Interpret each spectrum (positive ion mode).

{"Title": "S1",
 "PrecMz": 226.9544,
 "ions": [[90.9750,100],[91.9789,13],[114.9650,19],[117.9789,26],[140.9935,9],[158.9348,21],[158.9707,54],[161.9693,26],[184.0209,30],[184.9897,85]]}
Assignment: Likely inorganic or metal-containing ion. Observed at 807 s.

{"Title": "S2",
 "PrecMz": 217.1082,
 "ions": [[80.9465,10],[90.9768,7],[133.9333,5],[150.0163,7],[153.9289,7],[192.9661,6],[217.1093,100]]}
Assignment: Likely inorganic or metal-containing ion. A better scan would help confirm this. Observed at 836 s.

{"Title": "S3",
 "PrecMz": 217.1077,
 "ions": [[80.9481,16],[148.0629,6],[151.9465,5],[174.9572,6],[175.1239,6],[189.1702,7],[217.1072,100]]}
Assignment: Likely inorganic or metal-containing ion. A better scan would help confirm this. Observed at 803 s.

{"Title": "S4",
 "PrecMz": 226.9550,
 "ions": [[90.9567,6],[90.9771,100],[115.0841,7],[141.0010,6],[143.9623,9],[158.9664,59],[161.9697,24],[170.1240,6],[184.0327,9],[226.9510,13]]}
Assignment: Likely inorganic or metal-containing ion. Observed at 840 s.

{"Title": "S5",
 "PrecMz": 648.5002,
 "ions": [[336.1598,18,"C21H22NO3+"],[349.1683,51],[350.1737,23],[351.1782,18],[364.1953,22],[615.4666,52],[616.4651,21],[630.4901,69,"C42H64NO3+ loss of H2O"],[631.4910,41],[648.4996,100,"C42H66NO4+ (precursor)"]]}
Assignment: Best ion formula, uncertain: C42H66NO4+. Observed at 785 s.

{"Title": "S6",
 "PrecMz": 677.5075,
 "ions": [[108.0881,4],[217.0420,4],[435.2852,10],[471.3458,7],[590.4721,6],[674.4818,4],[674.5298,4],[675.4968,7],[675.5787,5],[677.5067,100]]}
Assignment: The ion is C37H70N2NaO7+. Another ion of the same compound would help confirm this. Observed at 789 s.

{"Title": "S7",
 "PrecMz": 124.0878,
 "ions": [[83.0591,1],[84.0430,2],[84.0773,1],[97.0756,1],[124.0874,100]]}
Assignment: Best ion formula, uncertain: C6H10N3+. Observed at 778 s.

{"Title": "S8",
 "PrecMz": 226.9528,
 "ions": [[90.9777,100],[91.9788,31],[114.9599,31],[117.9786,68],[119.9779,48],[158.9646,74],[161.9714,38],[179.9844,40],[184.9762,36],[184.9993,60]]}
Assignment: Likely inorganic or metal-containing ion. A better scan would help confirm this. Observed at 800 s.

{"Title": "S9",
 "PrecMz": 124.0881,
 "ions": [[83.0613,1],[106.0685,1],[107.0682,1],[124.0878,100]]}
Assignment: Best ion formula, uncertain: C6H10N3+. A better scan would help confirm this. Observed at 809 s.

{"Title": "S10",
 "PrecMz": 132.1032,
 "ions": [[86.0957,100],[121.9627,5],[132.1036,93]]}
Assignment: Candidate ion formulas, none certain: C6H14NO2+ (score 0.28, explains 57%). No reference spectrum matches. Observed at 790 s.

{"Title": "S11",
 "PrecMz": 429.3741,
 "ions": [[149.0997,3],[163.1120,4,"C11H15O+"],[165.0926,25,"C10H13O2+"],[166.0948,3],[175.1130,2,"C12H15O+"],[177.0940,4],[191.1106,4],[205.1252,10],[219.1418,2],[429.3740,100,"C29H49O2+ (precursor)"]]}
Assignment: The ion is C29H49O2+. A better scan would help confirm this. Observed at 775 s.

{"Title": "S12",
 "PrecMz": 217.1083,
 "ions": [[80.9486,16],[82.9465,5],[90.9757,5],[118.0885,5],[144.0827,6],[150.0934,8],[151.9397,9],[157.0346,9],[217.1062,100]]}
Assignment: Likely inorganic or metal-containing ion. A better scan would help confirm this. Observed at 837 s.

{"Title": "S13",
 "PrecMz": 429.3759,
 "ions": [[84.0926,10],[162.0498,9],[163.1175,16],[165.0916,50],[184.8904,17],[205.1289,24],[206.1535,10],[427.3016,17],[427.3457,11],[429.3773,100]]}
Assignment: The ion is C29H49O2+. A better scan would help confirm this. Observed at 798 s.

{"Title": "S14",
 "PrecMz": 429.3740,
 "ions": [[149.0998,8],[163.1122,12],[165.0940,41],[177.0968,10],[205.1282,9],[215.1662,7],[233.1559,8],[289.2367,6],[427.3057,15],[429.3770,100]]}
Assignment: Best ion formula, uncertain: C29H49O2+. Observed at 795 s.

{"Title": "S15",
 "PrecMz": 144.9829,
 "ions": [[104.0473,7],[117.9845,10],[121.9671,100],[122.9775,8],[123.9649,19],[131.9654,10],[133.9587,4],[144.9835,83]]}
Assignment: The ion is C5H2N2NaS+. A better scan would help confirm this. Some main peaks are unassigned, so the spectrum may be mixed. Observed at 800 s.

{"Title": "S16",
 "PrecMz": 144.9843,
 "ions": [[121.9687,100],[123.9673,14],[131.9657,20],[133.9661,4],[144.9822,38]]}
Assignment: Best ion formula, uncertain: C5H2N2NaS+. Some main peaks are unassigned, so the spectrum may be mixed. Observed at 834 s.

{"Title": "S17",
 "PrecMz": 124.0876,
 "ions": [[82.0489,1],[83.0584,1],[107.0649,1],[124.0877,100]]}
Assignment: Best ion formula, uncertain: C6H10N3+. Observed at 796 s.

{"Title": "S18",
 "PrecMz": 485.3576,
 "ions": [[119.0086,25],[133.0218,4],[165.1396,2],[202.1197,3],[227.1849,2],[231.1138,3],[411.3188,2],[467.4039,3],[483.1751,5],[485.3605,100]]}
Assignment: Low-mass fragments fit 165.1396 C10H17N2+. No formula scored well. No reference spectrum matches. Observed at 812 s.

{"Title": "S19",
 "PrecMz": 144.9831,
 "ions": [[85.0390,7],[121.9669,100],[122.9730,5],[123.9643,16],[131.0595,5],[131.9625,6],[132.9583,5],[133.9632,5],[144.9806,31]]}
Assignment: Likely inorganic or metal-containing ion. Observed at 801 s.

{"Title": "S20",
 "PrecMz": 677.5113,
 "ions": [[101.0698,7,"C4H9N2O+"],[147.0033,5,"C3H3N2O5+"],[435.2849,10,"C22H40N2NaO5+"],[471.3479,10,"C28H48NaO4+"],[472.3665,6,"C26H50NO6+"],[532.0298,5],[549.4684,6],[674.5526,8],[675.5212,11],[677.5066,100,"C37H70N2NaO7+ (precursor)"]]}
Assignment: The ion is C37H70N2NaO7+. Another ion of the same compound would help confirm this. Observed at 790 s.

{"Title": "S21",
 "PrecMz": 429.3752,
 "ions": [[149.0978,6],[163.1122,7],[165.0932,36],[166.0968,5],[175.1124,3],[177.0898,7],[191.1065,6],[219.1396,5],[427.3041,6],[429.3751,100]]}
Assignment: The ion is C29H49O2+. A better scan would help confirm this. Observed at 776 s.

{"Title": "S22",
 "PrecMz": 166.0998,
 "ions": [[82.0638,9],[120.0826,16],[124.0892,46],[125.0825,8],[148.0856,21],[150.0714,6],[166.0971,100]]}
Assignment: Likely formula C8H11N3O ([M+H]+, ion C8H12N3O+). Observed at 797 s.

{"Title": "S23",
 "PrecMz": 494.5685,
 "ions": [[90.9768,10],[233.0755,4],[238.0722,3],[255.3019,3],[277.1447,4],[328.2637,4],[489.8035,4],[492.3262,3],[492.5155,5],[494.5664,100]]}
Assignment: Best ion formula, uncertain: C34H72N+. A better scan would help confirm this. Observed at 814 s.

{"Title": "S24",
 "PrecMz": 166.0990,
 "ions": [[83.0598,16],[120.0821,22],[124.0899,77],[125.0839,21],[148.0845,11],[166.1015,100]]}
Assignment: Candidate ion formulas, none certain: C8H12N3O+ (score 0.49, explains 87%). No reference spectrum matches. Observed at 796 s.

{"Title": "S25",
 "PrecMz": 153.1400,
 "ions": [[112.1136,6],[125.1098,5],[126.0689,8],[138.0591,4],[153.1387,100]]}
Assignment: Best ion formula, uncertain: C9H17N2+. A better scan would help confirm this. Observed at 781 s.

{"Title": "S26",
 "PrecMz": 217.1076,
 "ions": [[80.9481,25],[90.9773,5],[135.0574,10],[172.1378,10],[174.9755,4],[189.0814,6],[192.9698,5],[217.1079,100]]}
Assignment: Likely inorganic or metal-containing ion. A better scan would help confirm this. Observed at 835 s.

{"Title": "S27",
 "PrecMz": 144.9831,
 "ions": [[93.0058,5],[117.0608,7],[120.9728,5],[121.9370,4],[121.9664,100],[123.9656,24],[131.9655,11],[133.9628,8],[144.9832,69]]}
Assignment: Likely inorganic or metal-containing ion. Observed at 802 s.

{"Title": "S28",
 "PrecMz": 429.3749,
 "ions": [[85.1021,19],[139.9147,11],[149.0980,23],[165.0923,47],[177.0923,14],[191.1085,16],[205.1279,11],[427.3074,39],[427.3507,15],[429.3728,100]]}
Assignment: The ion is C29H49O2+. A better scan would help confirm this. Observed at 797 s.

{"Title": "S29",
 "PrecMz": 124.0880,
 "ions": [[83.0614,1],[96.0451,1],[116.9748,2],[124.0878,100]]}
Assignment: The ion is C6H10N3+. A better scan would help confirm this. Observed at 812 s.

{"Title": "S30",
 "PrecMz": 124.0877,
 "ions": [[83.0599,2,"C4H7N2+ loss of C2H3N"],[108.0668,2],[124.0884,100,"C6H10N3+ (precursor)"]]}
Assignment: Best ion formula, uncertain: C6H10N3+. A better scan would help confirm this. Observed at 818 s.

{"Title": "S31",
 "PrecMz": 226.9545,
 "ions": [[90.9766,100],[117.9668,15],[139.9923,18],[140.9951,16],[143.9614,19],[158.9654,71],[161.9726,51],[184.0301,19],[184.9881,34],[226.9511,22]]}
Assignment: Likely inorganic or metal-containing ion. Observed at 838 s.

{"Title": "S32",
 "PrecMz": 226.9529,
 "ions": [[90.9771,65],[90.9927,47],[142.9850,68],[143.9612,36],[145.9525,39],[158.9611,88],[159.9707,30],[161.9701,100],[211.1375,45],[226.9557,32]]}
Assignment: Likely inorganic or metal-containing ion. A better scan would help confirm this. Observed at 785 s.

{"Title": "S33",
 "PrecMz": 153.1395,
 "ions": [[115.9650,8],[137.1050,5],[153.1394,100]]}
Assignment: The ion is C9H17N2+. A better scan would help confirm this. Observed at 783 s.

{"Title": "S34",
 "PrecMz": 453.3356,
 "ions": [[187.0387,78,"C11H7O3+"],[188.0418,7],[453.3359,100,"C30H45O3+ (precursor)"]]}
Assignment: Best ion formula, uncertain: C30H45O3+. A better scan would help confirm this. Observed at 775 s.

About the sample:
Sample origin: Mus musculus
Mass spectrometer: maXis
Preparation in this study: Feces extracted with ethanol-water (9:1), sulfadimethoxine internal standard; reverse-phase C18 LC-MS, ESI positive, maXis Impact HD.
Sample: extract: ethanol-water (9:1); antibiotics: none; time: 6 months; treatment: normal chow diet; genotype: Cd8a knockout; method: reverse phase C18, ESI positive, maXis Impact HD; material: feces; health: obese, CD8KO; strain: C57Bl/6
Dataset: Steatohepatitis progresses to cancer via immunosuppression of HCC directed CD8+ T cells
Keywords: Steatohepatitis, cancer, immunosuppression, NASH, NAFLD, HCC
